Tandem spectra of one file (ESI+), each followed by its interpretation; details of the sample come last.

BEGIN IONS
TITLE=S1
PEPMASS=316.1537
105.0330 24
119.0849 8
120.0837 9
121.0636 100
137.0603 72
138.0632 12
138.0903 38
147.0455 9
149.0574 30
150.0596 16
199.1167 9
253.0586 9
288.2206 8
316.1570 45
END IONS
Ion C18H22NO4+, likely [M+H]+ of C18H21NO4; structure open. (p = 0.89). RT 3.1 min.
Chance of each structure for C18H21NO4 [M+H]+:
- n-dihydroferuloyltyramine, COc1cc(CCC(=O)NCCc2ccc(O)cc2)ccc1O, p=38%
- COc1ccc(CCC(=O)NCCc2ccc(O)c(O)c2)cc1, p=23%
- none of these, p=39%
Fragment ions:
- 105.0330 C7H5O+
- 119.0849 C9H11+
- 121.0636 C8H9O+
- 137.0603 C8H9O2+
- 138.0903 C8H12NO+
- 316.1570 precursor

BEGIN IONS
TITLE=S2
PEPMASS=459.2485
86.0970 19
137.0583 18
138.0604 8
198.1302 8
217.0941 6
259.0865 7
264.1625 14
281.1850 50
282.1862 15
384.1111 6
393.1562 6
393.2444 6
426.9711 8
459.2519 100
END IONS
Ion formula probably C25H35N2O6+. RT 3.3 min.

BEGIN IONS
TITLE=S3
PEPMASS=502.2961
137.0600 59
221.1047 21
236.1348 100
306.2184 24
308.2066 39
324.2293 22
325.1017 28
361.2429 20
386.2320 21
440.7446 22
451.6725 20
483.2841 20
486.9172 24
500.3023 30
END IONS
Ion formula probably C27H40N3O6+. A better scan would help confirm this. RT 2.7 min.

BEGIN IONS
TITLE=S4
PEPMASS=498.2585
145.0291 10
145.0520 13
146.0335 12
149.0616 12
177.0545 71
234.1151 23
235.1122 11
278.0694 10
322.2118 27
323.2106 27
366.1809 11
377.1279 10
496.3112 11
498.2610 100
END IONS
[M+H]+ of C27H35N3O6; probably Di-feruloyl-spermidine, COc1cc(C=CC(=O)NCCCCNCCCNC(=O)C=Cc2ccc(O)c(OC)c2)ccc1O or a near isomer. (p = 0.75). RT 2.9 min.
Chance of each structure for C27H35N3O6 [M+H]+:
- Di-feruloyl-spermidine, COc1cc(C=CC(=O)NCCCCNCCCNC(=O)C=Cc2ccc(O)c(OC)c2)ccc1O, p=42%
- COc1cc(C=CC(=O)NCCCCN(CCCN)C(=O)C=Cc2ccc(O)c(OC)c2)ccc1O, p=5%
- COc1cc(C=CC(=O)NCCCN(CCCCN)C(=O)C=Cc2ccc(O)c(OC)c2)ccc1O, p=5%
- none of these, p=48%
Fragment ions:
- 145.0291 C9H5O2+
- 177.0545 C10H9O3+
- 235.1122 C17H15O+
- 322.2118 C17H28N3O3+
- 323.2106 C21H27N2O+
- 366.1809 C21H24N3O3+
- 498.2610 precursor

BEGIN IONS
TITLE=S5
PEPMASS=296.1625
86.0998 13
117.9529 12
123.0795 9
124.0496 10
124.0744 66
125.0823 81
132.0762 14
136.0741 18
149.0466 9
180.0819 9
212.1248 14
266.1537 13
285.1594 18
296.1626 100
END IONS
Ion formula probably C19H22NO2+. A better scan would help confirm this. RT 3.6 min.

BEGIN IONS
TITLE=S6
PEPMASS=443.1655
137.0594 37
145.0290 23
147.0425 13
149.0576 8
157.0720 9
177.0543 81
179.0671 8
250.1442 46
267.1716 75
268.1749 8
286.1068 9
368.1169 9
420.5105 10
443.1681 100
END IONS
Ion formula probably C22H28NaO8+. A better scan would help confirm this. (p = 0.73). RT 3.2 min.
Fragment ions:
- 137.0594 C8H9O2+
- 145.0290 C9H5O2+
- 147.0425 C7H8NaO2+
- 149.0576 C7H10NaO2+
- 177.0543 C10H9O3+
- 179.0671 C8H12NaO3+
- 267.1716 C17H24NaO+
- 443.1681 precursor

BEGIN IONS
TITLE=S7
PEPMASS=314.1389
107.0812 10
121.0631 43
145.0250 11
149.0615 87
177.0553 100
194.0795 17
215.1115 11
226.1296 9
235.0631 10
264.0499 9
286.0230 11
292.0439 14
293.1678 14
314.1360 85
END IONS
Ion formula C18H20NO4+; adduct and structure open. RT 3.4 min.

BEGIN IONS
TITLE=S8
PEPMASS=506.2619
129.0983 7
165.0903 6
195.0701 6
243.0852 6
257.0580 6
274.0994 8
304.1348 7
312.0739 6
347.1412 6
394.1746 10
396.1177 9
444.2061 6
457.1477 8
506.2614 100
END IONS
[M+Na]+ of C27H37N3O5; best candidate, uncertain: CC(=O)NCCCCN(CCCNC(=O)CCc1ccc(O)cc1)C(=O)CCc1ccc(O)cc1. Another ion of the same compound would help confirm this. (p = 0.57). RT 3.1 min.
Fragment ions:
- 165.0903 C10H13O2+
- 304.1348 C20H18NO2+
- 506.2614 precursor

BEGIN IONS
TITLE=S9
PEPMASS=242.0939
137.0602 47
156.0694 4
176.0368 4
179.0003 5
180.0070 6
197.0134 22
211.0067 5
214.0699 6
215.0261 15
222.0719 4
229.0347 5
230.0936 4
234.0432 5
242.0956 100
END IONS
No confident match or formula. RT 3.1 min.

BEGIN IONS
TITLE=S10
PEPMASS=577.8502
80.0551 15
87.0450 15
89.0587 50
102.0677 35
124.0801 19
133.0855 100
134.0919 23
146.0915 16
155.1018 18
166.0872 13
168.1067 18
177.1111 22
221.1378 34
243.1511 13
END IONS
By mass alone: 146.0915 C5H12N3O2+, 89.0587 C4H9O2+, 87.0450 C4H7O2+. Often a marker: 89.0587 (polyethylene glycol unit); isomers are possible. RT 4.0 min.

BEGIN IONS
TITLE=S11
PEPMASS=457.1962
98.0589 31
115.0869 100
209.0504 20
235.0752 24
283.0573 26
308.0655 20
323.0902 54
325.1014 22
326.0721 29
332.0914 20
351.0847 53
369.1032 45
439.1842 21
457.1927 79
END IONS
Neutral losses: H2O to 439.1842. By mass alone: 115.0869 C5H11N2O+. Ranked ion formulas (unconfirmed): C20H25N8O5+ 0.09. RT 2.9 min.

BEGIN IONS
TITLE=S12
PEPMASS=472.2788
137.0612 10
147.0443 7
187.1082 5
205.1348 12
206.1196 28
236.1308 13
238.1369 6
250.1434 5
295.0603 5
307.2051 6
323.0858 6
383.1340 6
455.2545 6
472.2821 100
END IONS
Ion formula probably C26H38N3O5+. A better scan would help confirm this. RT 2.7 min.

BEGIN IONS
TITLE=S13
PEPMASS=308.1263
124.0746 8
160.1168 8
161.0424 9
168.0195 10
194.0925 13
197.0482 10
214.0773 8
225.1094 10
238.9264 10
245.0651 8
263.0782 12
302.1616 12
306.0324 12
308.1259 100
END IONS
Ion formula C17H19NNaO3+; adduct and structure open. Another ion of the same compound would help confirm this. RT 3.0 min.

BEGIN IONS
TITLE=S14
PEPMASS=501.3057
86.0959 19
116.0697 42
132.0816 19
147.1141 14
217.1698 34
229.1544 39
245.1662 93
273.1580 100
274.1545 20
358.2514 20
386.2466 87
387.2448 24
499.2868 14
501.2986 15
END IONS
By mass alone: 132.0816 C9H10N+, 116.0697 C5H10NO2+, 86.0959 C5H12N+. Often a marker: 86.0959 (leucine or isoleucine immonium); isomers are possible. RT 3.8 min.

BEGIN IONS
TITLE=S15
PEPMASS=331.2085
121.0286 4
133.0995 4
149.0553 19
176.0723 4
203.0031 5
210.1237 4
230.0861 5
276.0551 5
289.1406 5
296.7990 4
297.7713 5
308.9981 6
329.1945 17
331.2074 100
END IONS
Unassigned. RT 3.2 min.

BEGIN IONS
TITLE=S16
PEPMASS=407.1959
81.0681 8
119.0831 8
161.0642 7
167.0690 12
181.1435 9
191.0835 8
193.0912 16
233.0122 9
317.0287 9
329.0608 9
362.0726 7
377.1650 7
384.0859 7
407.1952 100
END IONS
Ion formula probably C22H28N2NaO4+. Another ion of the same compound would help confirm this. RT 3.0 min.

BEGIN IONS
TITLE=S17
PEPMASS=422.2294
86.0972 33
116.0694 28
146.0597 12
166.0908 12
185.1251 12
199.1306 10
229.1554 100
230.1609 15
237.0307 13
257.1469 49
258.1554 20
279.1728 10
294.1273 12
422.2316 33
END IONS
Ion formula probably C21H32N3O6+. (p = 0.59). RT 2.9 min.
Fragment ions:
- 86.0972 C5H12N+
- 146.0597 C9H8NO+
- 229.1554 C11H21N2O3+

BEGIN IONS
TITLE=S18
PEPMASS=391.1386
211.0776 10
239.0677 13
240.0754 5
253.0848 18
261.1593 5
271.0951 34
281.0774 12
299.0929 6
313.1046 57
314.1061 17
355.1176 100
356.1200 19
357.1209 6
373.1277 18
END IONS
Ion C20H23O8+, likely [M+H]+ of C20H22O8; structure open. A better scan would help confirm this. (p = 0.73). RT 3.3 min.
Fragment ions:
- 253.0848 C16H13O3+
- 271.0951 C16H15O4+
- 299.0929 C17H15O5+
- 355.1176 C20H19O6+
- 373.1277 C20H21O7+

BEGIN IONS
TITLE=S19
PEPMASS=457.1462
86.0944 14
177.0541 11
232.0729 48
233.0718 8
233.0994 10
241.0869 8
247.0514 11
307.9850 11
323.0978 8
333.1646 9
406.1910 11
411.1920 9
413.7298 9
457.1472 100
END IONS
Ion formula probably C22H26NaO9+. A better scan would help confirm this. RT 3.2 min.

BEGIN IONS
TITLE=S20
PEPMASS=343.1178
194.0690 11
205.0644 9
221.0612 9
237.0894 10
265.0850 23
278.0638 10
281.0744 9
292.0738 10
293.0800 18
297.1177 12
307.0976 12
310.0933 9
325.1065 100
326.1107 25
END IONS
Ion C19H19O6+, likely [M+H]+ of C19H18O6; structure open. (p = 0.77). RT 4.0 min.
Fragment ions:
- 205.0644 C15H9O+
- 221.0612 C15H9O2+
- 237.0894 C16H13O2+
- 265.0850 C17H13O3+
- 293.0800 C18H13O4+
- 307.0976 C19H15O4+
- 325.1065 C19H17O5+

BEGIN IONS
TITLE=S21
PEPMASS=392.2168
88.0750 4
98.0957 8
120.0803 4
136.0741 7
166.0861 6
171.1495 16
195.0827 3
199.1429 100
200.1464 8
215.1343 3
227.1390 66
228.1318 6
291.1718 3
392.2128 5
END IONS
Ion formula probably C20H30N3O5+. (p = 0.62). RT 2.6 min.
Fragment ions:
- 88.0750 C4H10NO+
- 98.0957 C6H12N+
- 120.0803 C8H10N+
- 166.0861 C9H12NO2+
- 171.1495 C9H19N2O+
- 199.1429 C10H19N2O2+
- 227.1390 C11H19N2O3+

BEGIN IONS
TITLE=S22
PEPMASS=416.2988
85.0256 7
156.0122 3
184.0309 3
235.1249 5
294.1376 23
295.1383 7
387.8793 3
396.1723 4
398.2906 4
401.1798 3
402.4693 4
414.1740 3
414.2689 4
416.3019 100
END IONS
No confident match or formula. RT 3.5 min.

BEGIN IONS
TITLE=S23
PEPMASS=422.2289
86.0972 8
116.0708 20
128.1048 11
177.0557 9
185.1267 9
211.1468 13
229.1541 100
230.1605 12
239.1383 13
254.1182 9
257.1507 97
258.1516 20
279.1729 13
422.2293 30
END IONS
Ion formula probably C21H32N3O6+. (p = 0.64). RT 3.4 min.
Fragment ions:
- 86.0972 C5H12N+
- 116.0708 C5H10NO2+
- 177.0557 C10H9O3+
- 211.1468 C16H19+
- 229.1541 C11H21N2O3+
- 239.1383 C12H19N2O3+
- 257.1507 C12H21N2O4+
- 422.2293 precursor

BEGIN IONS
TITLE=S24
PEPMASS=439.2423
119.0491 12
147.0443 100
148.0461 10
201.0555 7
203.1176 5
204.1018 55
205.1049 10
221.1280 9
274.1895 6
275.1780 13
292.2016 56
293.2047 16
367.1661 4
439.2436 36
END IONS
[M+H]+ of C25H31N3O4; a weak lead is Dicoumaroyl Spermidine, O=C(C=Cc1ccc(O)cc1)NCCCCNCCCNC(=O)C=Cc1ccc(O)cc1 or something close to it. What was isolated is the M+1 isotope of that ion. (p = 0.69). RT 2.8 min.

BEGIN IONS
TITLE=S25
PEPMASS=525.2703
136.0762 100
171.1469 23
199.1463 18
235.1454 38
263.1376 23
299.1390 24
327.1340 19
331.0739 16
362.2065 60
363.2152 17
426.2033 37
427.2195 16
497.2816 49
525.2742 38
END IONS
Ion formula probably C28H37N4O6+. (p = 0.83). RT 4.0 min.
Fragment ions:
- 136.0762 C8H10NO+
- 235.1454 C13H19N2O2+
- 263.1376 C14H19N2O3+
- 299.1390 C17H19N2O3+
- 327.1340 C18H19N2O4+
- 362.2065 C19H28N3O4+
- 426.2033 C23H28N3O5+
- 427.2195 C24H31N2O5+
- 525.2742 precursor

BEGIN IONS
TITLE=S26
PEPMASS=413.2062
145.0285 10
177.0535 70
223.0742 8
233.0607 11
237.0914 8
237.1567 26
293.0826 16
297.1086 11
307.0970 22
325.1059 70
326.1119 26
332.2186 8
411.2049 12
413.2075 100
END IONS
Ion formula probably C23H29N2O5+. (p = 0.58). RT 3.3 min.
Chance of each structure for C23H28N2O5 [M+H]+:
- COc1cc(C=CC(=O)NCCCCNC(=O)CCc2ccc(O)cc2)ccc1O (in silico), p=13%
- none of these, p=87%
Fragment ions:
- 145.0285 C9H5O2+
- 177.0535 C10H9O3+
- 223.0742 C15H11O2+
- 237.0914 C16H13O2+
- 325.1059 C19H17O5+
- 413.2075 precursor

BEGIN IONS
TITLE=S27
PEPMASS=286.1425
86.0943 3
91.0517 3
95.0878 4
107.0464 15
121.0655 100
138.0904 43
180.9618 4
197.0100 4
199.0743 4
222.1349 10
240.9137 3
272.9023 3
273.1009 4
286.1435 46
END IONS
Ion C17H20NO3+, likely [M+H]+ of C17H19NO3; structure open. A better scan would help confirm this. (p = 0.80). RT 3.0 min.
Chance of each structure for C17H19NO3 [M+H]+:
- 3-(4-hydroxyphenyl)-N-[2-(4-hydroxyphenyl)ethyl]propanamide, O=C(CCc1ccc(O)cc1)NCCc1ccc(O)cc1, p=15%
- N-[2-(4-hydroxyphenyl)ethyl]-2-(4-methoxyphenyl)acetamide, COc1ccc(CC(=O)NCCc2ccc(O)cc2)cc1, p=4%
- 3-(4-hydroxyphenyl)-N-[2-(3-hydroxyphenyl)ethyl]propanamide, O=C(CCc1ccc(O)cc1)NCCc1cccc(O)c1, p=3%
- none of these, p=78%
Fragment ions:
- 121.0655 C8H9O+
- 138.0904 C8H12NO+
- 199.0743 C13H11O2+
- 286.1435 precursor

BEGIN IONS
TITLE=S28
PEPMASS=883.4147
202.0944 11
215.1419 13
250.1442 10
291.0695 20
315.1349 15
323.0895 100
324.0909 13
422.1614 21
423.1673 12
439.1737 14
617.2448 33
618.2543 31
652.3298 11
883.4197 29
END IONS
Ion formula probably C49H55N8O8+. (p = 0.68). RT 3.7 min.
Chance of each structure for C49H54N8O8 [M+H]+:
- Velpatasvir, COCC1CC(c2ncc(-c3ccc4c(c3)COc3cc5c(ccc6nc(C7CCC(C)N7C(=O)C(NC(=O)OC)C(C)C)[nH]c65)cc3-4)[nH]2)N(C(=O)C(NC(=O)OC)c2ccccc2)C1, p=26%
- none of these, p=74%
Fragment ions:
- 202.0944 C6H12N5O3+
- 250.1442 C14H20NO3+
- 291.0695 C7H11N6O7+
- 883.4197 precursor

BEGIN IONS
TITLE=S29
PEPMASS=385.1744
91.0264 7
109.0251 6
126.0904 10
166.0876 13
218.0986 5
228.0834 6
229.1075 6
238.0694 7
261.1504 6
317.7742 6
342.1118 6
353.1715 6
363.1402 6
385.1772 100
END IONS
Ion formula probably C21H25N2O5+. A better scan would help confirm this. RT 3.4 min.

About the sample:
Species: Homo sapiens
MS platform: impact
Material: feces
Method: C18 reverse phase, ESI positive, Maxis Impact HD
Time: day 6
Extract: ethanol-water (9:1)
Clinical group: healthy
Project: Malawi Legume Study
Tags: Stool, metabolomics
Repository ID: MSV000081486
